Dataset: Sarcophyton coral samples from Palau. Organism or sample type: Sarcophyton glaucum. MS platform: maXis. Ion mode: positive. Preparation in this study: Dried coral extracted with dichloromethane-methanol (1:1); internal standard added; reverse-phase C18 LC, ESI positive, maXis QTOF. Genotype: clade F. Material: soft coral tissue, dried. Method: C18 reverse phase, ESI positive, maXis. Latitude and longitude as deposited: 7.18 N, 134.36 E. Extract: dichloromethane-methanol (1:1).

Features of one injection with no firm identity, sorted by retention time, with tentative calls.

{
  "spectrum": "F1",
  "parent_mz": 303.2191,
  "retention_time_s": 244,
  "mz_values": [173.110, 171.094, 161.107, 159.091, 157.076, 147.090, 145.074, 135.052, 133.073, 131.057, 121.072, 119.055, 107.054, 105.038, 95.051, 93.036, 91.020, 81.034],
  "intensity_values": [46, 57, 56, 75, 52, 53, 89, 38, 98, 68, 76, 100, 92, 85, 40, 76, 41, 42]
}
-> Small ions: 161.107 C10H13N2+, 157.076 C10H9N2+, 81.034 C5H5O+.

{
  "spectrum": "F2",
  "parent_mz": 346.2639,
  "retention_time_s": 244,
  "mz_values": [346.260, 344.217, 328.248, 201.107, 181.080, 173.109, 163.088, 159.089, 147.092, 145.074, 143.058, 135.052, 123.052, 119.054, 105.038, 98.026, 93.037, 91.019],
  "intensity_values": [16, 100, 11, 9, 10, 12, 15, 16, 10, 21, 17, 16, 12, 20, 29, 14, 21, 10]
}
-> Not annotated.

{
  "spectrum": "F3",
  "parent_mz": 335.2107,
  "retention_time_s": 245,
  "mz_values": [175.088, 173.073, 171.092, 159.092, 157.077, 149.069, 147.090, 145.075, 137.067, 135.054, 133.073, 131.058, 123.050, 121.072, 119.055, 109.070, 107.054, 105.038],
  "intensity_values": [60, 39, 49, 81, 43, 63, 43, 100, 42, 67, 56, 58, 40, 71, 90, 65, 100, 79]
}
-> Small ions: 157.077 C10H9N2+.

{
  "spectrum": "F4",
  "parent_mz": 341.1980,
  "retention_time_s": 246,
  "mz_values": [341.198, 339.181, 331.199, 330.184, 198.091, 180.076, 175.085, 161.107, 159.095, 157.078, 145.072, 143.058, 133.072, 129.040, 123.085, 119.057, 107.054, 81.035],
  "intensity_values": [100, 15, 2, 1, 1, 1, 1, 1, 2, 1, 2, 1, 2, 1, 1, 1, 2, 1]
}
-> Small ions: 161.107 C10H13N2+. Tentative formulas, best first: C19H25N4O2+ (score 0.15, explains 47%).

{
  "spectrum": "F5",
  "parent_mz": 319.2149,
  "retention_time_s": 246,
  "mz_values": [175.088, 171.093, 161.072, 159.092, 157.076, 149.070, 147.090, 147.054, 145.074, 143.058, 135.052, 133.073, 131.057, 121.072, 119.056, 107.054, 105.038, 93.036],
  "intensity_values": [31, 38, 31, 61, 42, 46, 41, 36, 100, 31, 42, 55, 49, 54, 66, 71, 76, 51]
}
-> Small ions: 159.092 C10H11N2+, 157.076 C10H9N2+. Often a marker: 159.092 (tryptophan immonium); isomers are possible.

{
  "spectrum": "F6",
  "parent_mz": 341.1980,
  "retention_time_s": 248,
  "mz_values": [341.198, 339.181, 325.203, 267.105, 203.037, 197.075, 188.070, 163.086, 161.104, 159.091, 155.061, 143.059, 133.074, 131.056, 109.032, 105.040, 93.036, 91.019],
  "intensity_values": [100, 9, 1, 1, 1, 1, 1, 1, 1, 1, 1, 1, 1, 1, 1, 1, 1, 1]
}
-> Ion formula probably C18H29O6+. May be an in-source fragment.

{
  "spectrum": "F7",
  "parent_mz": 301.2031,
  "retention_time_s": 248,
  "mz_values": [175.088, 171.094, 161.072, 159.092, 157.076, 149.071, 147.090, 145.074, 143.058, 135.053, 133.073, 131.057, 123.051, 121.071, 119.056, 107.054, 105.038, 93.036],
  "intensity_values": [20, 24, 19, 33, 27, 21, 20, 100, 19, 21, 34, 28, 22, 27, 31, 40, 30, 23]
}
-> Small ions: 159.092 C10H11N2+, 157.076 C10H9N2+. Often a marker: 159.092 (tryptophan immonium); isomers are possible.

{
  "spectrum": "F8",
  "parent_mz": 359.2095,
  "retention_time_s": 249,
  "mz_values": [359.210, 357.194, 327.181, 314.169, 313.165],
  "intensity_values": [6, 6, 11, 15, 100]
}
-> Tentative formulas, best first: C19H27N4O3+ (score 0.22, explains 44%).

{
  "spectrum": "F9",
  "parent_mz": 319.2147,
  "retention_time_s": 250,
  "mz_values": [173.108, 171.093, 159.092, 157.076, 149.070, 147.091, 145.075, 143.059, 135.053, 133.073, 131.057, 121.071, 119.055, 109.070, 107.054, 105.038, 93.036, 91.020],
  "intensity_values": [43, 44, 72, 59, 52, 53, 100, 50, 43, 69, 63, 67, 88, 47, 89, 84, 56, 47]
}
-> Small ions: 159.092 C10H11N2+, 157.076 C10H9N2+. Often a marker: 159.092 (tryptophan immonium); isomers are possible.

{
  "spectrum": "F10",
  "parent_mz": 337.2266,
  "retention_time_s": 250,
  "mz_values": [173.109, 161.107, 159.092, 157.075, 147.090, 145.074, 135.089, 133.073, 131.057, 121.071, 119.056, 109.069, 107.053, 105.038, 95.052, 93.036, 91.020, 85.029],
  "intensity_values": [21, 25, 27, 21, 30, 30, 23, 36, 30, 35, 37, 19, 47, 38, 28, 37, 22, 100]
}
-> Small ions: 161.107 C10H13N2+.

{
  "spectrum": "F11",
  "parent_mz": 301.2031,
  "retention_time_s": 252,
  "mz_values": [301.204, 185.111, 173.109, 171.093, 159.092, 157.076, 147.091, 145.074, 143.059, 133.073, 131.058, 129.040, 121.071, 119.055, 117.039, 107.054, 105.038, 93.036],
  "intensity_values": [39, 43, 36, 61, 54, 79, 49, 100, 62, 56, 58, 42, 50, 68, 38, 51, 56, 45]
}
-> Small ions: 159.092 C10H11N2+, 157.076 C10H9N2+. Often a marker: 159.092 (tryptophan immonium); isomers are possible.

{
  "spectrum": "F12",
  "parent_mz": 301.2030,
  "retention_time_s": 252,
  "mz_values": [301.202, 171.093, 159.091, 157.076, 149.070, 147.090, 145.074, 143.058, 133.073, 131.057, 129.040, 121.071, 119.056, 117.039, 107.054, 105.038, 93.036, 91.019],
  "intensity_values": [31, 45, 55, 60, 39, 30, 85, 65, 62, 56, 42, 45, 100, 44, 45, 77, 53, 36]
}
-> Small ions: 159.091 C10H11N2+, 157.076 C10H9N2+. Often a marker: 159.091 (tryptophan immonium); isomers are possible.

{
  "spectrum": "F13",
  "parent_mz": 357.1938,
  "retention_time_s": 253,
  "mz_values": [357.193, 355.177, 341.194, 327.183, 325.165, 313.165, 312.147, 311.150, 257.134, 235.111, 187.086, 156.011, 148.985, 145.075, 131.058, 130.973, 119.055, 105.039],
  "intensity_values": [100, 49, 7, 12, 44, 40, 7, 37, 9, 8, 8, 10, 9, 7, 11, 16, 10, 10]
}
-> Mass differences fit CH2O to 327.183, C2H6O to 311.150.

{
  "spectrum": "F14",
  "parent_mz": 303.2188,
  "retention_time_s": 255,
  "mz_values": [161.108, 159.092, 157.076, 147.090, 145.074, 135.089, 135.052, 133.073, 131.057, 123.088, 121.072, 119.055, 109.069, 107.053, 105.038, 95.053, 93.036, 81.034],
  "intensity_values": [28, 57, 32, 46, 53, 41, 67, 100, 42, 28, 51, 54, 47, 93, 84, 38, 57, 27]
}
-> Small ions: 159.092 C10H11N2+, 157.076 C10H9N2+, 81.034 C5H5O+. Often a marker: 159.092 (tryptophan immonium); isomers are possible.

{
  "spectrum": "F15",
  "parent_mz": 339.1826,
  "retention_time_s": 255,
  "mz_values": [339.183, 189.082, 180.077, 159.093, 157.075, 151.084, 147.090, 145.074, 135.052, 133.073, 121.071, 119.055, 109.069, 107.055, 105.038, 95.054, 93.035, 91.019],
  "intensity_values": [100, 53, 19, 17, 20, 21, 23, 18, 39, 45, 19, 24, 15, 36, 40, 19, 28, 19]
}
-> Ion formula probably C19H23N4O2+. A better scan would help confirm this. Some main peaks are unassigned, so the spectrum may be mixed.

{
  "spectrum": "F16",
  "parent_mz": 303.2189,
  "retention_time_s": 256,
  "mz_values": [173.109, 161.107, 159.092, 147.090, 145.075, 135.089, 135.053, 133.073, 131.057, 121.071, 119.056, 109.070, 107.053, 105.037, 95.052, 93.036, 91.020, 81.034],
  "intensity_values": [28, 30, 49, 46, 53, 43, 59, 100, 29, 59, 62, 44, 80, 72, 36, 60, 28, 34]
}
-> Small ions: 161.107 C10H13N2+, 159.092 C10H11N2+, 81.034 C5H5O+. Often a marker: 159.092 (tryptophan immonium); isomers are possible.

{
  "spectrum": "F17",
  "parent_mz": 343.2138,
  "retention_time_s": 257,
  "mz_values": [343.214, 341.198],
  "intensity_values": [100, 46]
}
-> Tentative formulas, best first: C19H27N4O2+ (score 0.19, explains 49%).

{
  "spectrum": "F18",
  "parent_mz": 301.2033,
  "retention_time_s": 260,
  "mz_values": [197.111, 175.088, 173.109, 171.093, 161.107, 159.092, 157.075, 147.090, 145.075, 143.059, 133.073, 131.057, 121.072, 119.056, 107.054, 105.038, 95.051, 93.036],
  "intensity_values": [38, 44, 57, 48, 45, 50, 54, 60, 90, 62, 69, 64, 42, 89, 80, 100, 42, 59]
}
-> Small ions: 159.092 C10H11N2+. Often a marker: 159.092 (tryptophan immonium); isomers are possible.

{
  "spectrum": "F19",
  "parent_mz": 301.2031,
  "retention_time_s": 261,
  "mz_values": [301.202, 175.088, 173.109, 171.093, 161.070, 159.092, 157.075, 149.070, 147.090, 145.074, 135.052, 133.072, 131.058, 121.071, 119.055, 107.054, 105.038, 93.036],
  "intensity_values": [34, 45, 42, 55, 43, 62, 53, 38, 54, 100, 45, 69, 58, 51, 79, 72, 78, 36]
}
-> Small ions: 159.092 C10H11N2+. Often a marker: 159.092 (tryptophan immonium); isomers are possible.

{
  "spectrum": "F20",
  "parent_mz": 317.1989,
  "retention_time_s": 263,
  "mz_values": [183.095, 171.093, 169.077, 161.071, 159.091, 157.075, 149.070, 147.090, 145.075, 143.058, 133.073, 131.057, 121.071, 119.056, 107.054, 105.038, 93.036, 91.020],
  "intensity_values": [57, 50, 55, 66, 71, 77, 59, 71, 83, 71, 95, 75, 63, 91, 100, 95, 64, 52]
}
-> Small ions: 169.077 C11H9N2+, 159.091 C10H11N2+. Often a marker: 159.091 (tryptophan immonium); isomers are possible.

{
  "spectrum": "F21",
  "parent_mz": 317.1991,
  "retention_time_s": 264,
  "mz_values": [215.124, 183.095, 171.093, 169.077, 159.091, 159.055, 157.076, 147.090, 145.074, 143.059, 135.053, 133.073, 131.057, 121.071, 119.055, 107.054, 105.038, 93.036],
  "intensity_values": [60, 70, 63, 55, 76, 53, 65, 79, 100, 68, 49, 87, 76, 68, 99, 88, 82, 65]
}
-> Small ions: 157.076 C10H9N2+.

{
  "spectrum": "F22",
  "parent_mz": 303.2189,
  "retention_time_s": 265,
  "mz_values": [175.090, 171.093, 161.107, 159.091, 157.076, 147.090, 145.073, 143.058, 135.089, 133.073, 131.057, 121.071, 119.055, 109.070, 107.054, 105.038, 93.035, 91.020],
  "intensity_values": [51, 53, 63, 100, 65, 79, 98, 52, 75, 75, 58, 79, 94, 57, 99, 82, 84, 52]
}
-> Small ions: 161.107 C10H13N2+, 159.091 C10H11N2+, 157.076 C10H9N2+. Often a marker: 159.091 (tryptophan immonium); isomers are possible.

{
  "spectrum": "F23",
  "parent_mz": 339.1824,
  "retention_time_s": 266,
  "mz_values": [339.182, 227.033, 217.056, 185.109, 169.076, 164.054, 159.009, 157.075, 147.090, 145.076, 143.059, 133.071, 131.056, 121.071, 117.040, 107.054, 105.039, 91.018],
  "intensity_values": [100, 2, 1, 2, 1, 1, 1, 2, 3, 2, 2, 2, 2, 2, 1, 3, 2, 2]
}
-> Ion formula probably C19H23N4O2+. A better scan would help confirm this.

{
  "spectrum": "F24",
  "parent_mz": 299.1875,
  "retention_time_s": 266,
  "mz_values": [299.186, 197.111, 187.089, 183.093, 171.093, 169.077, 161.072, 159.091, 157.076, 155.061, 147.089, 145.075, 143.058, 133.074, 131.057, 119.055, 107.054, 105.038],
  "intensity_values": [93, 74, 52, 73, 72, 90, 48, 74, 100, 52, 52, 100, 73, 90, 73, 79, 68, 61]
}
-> Small ions: 159.091 C10H11N2+, 157.076 C10H9N2+, 155.061 C10H7N2+. Often a marker: 159.091 (tryptophan immonium); isomers are possible.

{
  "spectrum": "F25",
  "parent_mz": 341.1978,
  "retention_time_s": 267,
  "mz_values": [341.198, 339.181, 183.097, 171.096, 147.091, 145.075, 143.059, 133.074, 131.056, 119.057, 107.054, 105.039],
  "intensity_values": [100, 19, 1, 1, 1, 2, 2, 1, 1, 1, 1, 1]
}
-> Composition C18H29O6+; not identified further. May be an in-source fragment.
